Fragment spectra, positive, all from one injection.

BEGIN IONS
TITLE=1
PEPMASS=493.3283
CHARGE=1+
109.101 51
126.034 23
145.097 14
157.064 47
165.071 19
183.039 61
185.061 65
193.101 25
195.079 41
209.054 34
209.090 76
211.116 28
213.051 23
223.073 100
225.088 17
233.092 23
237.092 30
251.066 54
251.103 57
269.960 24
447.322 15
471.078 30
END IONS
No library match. No formula scored well. Precursor loses CH2O2 to 447.322. Fragments with one fitting formula: 109.101 C8H13+. Eluted at 1388 s.

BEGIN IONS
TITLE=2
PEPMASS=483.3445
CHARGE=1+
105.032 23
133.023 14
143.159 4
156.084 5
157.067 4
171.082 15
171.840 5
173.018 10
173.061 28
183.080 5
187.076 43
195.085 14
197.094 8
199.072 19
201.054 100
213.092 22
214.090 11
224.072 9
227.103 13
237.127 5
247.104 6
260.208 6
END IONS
Tentative composition C31H47O4+. This scan alone may not settle the call. Eluted at 1370 s.
Assigned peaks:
- 105.032 C7H5O+
- 183.080 C13H11O+
- 187.076 C12H11O2+
- 197.094 C14H13O+
- 201.054 C12H9O3+
- 213.092 C14H13O2+
- 237.127 C17H17O+

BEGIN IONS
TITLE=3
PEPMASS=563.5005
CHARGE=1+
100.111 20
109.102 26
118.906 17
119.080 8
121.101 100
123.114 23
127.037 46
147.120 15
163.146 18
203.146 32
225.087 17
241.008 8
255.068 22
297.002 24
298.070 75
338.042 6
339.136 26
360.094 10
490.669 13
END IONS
Tentative composition C36H67O4+. This scan alone may not settle the call. Some main peaks are unassigned, so the spectrum may be mixed. Eluted at 1352 s.

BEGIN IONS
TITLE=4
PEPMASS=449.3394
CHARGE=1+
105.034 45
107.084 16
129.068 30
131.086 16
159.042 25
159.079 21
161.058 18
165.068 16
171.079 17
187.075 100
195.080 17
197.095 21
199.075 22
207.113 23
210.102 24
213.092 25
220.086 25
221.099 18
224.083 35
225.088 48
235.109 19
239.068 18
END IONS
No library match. No formula scored well. Fragments with one fitting formula: 131.086 C10H11+. Eluted at 1429 s.

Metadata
Organism listed for the study: Environmental
Acquired on: Agilent 6545 LC/Q-TOF
Run details: treatment: Methylprednisolone; medium: GAM medium
Dataset: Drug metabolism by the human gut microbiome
